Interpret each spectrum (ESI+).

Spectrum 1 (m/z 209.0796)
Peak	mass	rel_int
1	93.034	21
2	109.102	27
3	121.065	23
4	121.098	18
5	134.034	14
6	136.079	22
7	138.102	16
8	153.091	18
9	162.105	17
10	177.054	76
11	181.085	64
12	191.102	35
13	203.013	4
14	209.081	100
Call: Likely formula C11H12O4 ([M+H]+, ion C11H13O4+). Elutes at 3.8 min.
Peak assignments: 93.034 C6H5O+; 109.102 C8H13+ (C3O4 lost); 121.065 C8H9O+ (C3H4O3 lost); 153.091 C9H13O2+ (C2O2 lost); 177.054 C10H9O3+ (CH4O lost); 181.085 C10H13O3+ (CO lost); 209.081 C11H13O4+ precursor
Candidates for C11H12O4 [M+H]+, with the chance of each: 15% Methyl ferulate, COC(=O)C=Cc1ccc(O)c(OC)c1; 85% something else

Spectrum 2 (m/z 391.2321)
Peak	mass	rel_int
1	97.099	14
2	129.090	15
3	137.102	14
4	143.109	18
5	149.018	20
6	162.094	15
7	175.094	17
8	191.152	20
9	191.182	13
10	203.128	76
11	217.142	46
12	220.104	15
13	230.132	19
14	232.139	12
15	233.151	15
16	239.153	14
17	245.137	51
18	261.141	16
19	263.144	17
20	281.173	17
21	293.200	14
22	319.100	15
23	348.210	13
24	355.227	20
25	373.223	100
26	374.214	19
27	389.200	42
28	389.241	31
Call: Tentative composition C19H35O8+. Elutes at 3.9 min.

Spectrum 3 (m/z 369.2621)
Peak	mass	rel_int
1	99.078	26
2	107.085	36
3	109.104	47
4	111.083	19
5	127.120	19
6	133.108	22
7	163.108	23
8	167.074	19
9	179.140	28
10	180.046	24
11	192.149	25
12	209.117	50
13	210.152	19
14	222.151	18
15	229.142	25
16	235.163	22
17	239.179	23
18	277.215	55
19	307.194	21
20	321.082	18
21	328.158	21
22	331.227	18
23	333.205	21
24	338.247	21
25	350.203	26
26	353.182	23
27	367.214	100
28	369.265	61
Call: Tentative composition C21H37O5+. Some main peaks are unassigned, so the spectrum may be mixed. Elutes at 4.0 min.

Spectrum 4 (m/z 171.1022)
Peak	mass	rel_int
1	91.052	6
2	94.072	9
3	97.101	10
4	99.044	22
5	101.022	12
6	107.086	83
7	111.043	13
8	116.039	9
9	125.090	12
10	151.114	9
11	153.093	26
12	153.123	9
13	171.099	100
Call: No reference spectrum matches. No confident formula. Precursor loses H2O to 153.093, CH2O2 + H2O to 107.086. Fragments with one fitting formula: 107.086 C8H11+, 97.101 C7H13+. Elutes at 4.1 min.

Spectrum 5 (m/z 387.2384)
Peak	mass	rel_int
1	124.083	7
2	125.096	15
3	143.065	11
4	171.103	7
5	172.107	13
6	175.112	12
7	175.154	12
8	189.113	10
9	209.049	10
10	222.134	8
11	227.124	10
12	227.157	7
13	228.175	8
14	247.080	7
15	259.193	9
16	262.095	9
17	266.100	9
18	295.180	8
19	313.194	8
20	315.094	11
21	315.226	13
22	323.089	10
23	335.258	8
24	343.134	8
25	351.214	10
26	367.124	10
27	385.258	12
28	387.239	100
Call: Tentative composition C20H35O7+. This ion alone may not settle the call. Elutes at 4.1 min.

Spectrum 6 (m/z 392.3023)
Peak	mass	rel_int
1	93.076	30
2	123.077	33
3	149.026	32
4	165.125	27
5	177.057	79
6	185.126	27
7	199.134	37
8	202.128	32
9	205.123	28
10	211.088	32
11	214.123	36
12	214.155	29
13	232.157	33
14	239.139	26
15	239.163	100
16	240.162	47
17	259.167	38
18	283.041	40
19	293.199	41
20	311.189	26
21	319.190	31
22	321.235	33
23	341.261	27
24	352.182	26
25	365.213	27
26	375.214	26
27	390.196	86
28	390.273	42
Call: Tentative composition C20H42NO6+. This scan alone may not settle the call. Some main peaks are unassigned, so the spectrum may be mixed. Elutes at 4.2 min.

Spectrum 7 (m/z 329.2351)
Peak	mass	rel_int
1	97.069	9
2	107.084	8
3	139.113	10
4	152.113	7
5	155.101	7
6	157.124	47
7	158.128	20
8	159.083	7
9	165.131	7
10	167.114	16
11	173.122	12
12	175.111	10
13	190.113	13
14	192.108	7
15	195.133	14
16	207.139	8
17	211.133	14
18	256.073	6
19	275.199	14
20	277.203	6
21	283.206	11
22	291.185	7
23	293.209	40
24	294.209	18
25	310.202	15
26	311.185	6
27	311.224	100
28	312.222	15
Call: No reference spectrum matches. No confident formula. Precursor loses H2O to 311.224. Fragments with one fitting formula: 139.113 C9H15O+. Elutes at 4.4 min.

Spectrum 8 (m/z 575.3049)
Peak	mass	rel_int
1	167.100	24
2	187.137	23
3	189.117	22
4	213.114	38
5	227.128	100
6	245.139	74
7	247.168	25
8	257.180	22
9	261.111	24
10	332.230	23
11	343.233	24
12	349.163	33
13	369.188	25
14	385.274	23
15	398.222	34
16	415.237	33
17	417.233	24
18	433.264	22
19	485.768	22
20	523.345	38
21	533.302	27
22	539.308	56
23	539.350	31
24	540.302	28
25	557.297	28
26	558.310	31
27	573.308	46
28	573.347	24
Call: The ion is C28H47O12+. This scan alone may not settle the call. Elutes at 4.9 min.

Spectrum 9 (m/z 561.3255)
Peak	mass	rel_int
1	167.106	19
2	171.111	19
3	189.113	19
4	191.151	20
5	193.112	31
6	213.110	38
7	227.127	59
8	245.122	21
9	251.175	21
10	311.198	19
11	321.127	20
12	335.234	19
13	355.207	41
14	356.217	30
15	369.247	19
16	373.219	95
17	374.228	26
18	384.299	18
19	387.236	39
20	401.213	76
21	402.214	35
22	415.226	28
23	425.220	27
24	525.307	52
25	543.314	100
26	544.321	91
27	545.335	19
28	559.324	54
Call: Tentative composition C28H49O11+. Elutes at 5.0 min.
Peak assignments: 167.106 C10H15O2+; 189.113 C9H17O4+; 213.110 C11H17O4+; 227.127 C12H19O4+; 369.247 C17H37O8+; 373.219 C19H33O7+; 387.236 C20H35O7+; 401.213 C20H33O8+; 525.307 C28H45O9+ (2 H2O lost); 543.314 C28H47O10+ (H2O lost)

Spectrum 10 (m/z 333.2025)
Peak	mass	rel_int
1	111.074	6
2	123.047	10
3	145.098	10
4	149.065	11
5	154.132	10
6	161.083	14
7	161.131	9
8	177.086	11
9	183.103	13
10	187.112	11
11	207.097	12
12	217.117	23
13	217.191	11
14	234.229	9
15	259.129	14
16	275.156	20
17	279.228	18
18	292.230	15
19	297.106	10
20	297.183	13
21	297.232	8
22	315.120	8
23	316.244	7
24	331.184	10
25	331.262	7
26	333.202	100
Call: The ion is C18H30NaO4+. This ion alone may not settle the call. Elutes at 5.0 min.

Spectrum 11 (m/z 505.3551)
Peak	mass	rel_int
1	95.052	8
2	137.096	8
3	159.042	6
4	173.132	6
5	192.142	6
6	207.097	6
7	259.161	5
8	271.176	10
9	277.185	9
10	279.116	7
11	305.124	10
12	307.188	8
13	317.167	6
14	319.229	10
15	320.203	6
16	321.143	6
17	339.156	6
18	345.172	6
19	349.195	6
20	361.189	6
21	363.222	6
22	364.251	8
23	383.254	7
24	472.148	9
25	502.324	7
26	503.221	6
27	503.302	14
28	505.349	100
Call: Tentative composition C30H49O6+. This scan alone may not settle the call. Elutes at 5.1 min.

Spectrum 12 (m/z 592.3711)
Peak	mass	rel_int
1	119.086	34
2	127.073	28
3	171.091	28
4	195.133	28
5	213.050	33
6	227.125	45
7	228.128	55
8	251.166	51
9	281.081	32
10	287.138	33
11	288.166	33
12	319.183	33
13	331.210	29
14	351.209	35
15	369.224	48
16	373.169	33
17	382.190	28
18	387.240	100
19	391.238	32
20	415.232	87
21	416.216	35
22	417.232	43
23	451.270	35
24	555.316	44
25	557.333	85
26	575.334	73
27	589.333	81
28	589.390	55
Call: The ion is C29H54NO11+. This scan alone may not settle the call. Elutes at 5.2 min.

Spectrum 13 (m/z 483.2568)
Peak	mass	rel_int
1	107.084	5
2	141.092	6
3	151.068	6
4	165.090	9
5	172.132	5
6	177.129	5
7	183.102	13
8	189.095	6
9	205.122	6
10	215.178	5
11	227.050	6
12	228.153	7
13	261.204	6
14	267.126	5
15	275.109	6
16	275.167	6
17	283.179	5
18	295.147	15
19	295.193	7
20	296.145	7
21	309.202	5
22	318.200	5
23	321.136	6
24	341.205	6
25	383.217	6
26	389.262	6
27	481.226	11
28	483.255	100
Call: Tentative composition C23H40NaO9+. This ion alone may not settle the call. Elutes at 5.2 min.

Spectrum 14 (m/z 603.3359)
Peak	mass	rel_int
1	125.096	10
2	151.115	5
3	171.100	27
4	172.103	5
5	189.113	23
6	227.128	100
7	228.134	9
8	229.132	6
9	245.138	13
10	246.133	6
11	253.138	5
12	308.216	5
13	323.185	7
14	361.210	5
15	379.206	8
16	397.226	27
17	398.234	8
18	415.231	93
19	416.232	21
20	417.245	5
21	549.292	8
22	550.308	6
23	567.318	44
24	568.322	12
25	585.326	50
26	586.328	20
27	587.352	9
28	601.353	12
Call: Tentative composition C30H51O12+. Elutes at 5.2 min.
Peak assignments: 125.096 C8H13O+; 171.100 C9H15O3+; 189.113 C9H17O4+; 227.128 C12H19O4+; 245.138 C12H21O5+; 323.185 C18H27O5+; 415.231 C21H35O8+; 417.245 C21H37O8+; 549.292 C26H45O12+ (C4H6 lost); 567.318 C30H47O10+ (2 H2O lost); 585.326 C30H49O11+ (H2O lost)

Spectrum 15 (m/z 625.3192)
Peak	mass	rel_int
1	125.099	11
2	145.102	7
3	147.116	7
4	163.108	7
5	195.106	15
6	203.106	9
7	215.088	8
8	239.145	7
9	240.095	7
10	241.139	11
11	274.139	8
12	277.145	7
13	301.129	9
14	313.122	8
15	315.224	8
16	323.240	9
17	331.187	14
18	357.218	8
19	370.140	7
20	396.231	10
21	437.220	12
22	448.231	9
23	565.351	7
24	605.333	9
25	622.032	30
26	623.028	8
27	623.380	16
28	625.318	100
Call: Tentative composition C30H50NaO12+. This scan alone may not settle the call. Elutes at 5.3 min.

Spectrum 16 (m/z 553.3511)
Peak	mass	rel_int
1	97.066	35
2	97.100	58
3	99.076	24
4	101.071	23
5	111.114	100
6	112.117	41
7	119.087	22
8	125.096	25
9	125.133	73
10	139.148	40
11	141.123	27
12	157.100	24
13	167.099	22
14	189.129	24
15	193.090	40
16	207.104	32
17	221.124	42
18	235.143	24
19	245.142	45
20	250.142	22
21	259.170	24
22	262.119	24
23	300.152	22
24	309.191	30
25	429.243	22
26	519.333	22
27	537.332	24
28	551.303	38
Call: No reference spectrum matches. No confident formula. Fragments with one fitting formula: 139.148 C10H19+, 125.133 C9H17+, 101.071 C4H9N2O+, 97.100 C7H13+, 97.066 C6H9O+. Elutes at 5.3 min.

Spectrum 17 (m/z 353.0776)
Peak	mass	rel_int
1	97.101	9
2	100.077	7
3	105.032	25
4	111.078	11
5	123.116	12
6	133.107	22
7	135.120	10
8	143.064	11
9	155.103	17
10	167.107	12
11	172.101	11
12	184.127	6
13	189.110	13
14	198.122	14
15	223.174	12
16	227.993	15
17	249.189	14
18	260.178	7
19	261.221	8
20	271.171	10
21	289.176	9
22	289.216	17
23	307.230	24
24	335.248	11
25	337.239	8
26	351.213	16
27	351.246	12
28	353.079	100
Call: Tentative composition C18H18KO5+. This ion alone may not settle the call. Elutes at 5.4 min.

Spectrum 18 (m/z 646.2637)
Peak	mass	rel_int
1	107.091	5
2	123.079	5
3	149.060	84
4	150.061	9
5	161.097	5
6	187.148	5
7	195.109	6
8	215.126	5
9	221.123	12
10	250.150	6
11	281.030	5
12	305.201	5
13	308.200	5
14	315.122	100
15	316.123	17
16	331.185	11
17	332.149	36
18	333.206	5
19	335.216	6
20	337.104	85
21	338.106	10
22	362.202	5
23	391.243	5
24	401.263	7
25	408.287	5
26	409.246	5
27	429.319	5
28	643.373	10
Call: [2M+NH4]+ of C18H18O5; best candidate, uncertain: Diethylene glycol dibenzoate, O=C(OCCOCCOC(=O)c1ccccc1)c1ccccc1. This ion alone may not settle the call. Elutes at 5.5 min.
Peak assignments: 123.079 C8H11O+; 149.060 C9H9O2+; 161.097 C11H13O+; 187.148 C14H19+; 215.126 C11H19O4+; 281.030 C12H9O8+; 308.200 C21H26NO+; 315.122 C18H19O5+; 332.149 C18H22NO5+; 333.206 C20H29O4+; 337.104 C20H17O5+; 391.243 C30H31+

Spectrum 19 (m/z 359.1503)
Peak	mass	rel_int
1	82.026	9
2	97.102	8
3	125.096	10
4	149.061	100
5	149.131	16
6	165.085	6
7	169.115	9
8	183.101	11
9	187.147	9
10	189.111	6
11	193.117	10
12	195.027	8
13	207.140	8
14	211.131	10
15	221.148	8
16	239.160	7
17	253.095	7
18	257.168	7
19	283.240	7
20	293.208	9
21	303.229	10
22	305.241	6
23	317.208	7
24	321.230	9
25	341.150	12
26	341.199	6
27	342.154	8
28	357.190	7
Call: Likely formula C20H22O6 ([M+H]+, ion C20H23O6+). This scan alone may not settle the call. Elutes at 5.5 min.
Peak assignments: 97.102 C7H13+; 125.096 C8H13O+; 149.061 C9H9O2+; 183.101 C10H15O3+; 187.147 C14H19+; 189.111 C9H17O4+; 195.027 C9H7O5+; 211.131 C12H19O3+

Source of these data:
Organism: Homo sapiens
Instrument: maXis
Preparation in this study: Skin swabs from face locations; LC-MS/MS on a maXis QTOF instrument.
Treatment: Colgate facial cleanser
Material: facial skin swab
Time: day 1, 24 hours after first use
Project: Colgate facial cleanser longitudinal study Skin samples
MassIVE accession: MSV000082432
